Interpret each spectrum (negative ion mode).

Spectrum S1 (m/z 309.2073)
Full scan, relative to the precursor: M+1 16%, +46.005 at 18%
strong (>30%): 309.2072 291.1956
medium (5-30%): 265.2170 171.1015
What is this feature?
Ion C18H29O4-, likely [M-H]- of C18H30O4; structure open. RT 24.8 min. CE 21.5.
Peak assignments: 309.2072 precursor; 291.1956 C18H27O3- (loss of H2O); 265.2170 C17H29O2- (loss of CO2)

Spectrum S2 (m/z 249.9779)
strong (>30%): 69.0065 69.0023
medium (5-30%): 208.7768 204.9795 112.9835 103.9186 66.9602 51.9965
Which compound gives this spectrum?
Reads as inorganic or metal-containing ion. A better scan would help confirm this. The spectrum may be mixed. RT 24.8 min. CE 21.5.

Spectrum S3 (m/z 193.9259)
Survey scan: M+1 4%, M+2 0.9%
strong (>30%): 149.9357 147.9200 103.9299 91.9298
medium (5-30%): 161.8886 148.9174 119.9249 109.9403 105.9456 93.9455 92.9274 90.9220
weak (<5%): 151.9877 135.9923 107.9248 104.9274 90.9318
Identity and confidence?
Reads as inorganic or metal-containing ion. RT 24.9 min. CE 21.5.

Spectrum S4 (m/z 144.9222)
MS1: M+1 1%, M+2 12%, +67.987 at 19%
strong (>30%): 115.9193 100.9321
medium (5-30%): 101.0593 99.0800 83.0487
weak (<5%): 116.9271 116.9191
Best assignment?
Reads as inorganic or metal-containing ion. RT 24.9 min. CE 21.5.

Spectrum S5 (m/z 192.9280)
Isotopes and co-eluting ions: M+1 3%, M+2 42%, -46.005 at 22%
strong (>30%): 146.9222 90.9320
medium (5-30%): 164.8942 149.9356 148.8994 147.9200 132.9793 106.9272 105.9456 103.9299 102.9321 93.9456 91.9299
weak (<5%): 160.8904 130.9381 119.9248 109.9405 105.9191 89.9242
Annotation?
Reads as inorganic or metal-containing ion. RT 24.9 min. CE 21.5.

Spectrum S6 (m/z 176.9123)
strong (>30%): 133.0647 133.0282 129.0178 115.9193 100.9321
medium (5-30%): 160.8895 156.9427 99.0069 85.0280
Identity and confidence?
Reads as inorganic or metal-containing ion. RT 24.9 min. CE 21.5.

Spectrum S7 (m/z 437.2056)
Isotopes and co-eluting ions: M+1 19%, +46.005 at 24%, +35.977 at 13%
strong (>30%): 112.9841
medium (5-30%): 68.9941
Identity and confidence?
Tentative composition C23H30N2NaO5-. Another ion of the same compound would help confirm this. Some main peaks are unassigned, so the spectrum may be mixed. RT 24.9 min. CE 21.5.

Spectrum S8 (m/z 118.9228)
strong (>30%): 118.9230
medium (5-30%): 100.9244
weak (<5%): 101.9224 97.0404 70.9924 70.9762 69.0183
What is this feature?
Reads as inorganic or metal-containing ion. The spectrum may be mixed. RT 24.9 min. CE 21.5.

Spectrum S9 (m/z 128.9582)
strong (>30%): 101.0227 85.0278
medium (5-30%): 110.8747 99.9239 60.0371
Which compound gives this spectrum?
Reads as inorganic or metal-containing ion. A better scan would help confirm this. The spectrum may be mixed. RT 24.9 min. CE 21.5.

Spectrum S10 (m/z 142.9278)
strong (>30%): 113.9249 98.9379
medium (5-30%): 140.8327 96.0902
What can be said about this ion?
Reads as inorganic or metal-containing ion. The spectrum may be mixed. RT 24.9 min. CE 21.5.

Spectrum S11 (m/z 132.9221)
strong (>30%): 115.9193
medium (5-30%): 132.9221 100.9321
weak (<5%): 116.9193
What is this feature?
Reads as inorganic or metal-containing ion. A better scan would help confirm this. RT 24.9 min. CE 21.5.

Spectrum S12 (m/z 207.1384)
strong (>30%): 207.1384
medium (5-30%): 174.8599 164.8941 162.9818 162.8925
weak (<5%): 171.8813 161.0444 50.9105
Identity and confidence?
Reads as inorganic or metal-containing ion. The spectrum may be mixed. RT 24.9 min. CE 21.5.

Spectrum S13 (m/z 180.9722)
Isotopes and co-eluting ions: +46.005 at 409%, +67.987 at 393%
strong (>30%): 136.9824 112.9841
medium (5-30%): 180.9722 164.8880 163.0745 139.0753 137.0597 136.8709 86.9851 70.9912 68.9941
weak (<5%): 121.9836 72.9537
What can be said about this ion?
Reads as inorganic or metal-containing ion. RT 24.9 min. CE 21.5.

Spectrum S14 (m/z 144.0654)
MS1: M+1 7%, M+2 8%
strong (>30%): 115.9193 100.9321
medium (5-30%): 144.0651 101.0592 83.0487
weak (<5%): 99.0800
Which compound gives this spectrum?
Reads as inorganic or metal-containing ion. RT 24.9 min. CE 21.5.

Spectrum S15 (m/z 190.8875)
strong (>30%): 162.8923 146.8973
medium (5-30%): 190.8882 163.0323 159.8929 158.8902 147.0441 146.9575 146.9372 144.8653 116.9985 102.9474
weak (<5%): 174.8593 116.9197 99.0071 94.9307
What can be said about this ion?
Reads as inorganic or metal-containing ion. The spectrum may be mixed. RT 24.9 min. CE 21.5.

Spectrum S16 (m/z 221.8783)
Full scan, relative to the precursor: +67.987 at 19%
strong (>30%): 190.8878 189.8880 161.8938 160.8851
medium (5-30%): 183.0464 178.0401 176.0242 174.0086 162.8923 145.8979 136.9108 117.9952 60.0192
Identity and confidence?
Reads as inorganic or metal-containing ion. RT 24.9 min. CE 21.5.

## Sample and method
Species: Solanum lycopersicum
Instrument: Thermo Q Exactive Plus Orbitrap
Study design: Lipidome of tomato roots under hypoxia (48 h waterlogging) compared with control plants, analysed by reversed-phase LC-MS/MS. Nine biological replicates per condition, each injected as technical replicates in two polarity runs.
Method: C30 reversed phase, negative mode
Material: roots
Extract: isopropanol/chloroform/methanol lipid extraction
Treatment: hypoxia (48 h waterlogging)
Strain: Moneymaker
Data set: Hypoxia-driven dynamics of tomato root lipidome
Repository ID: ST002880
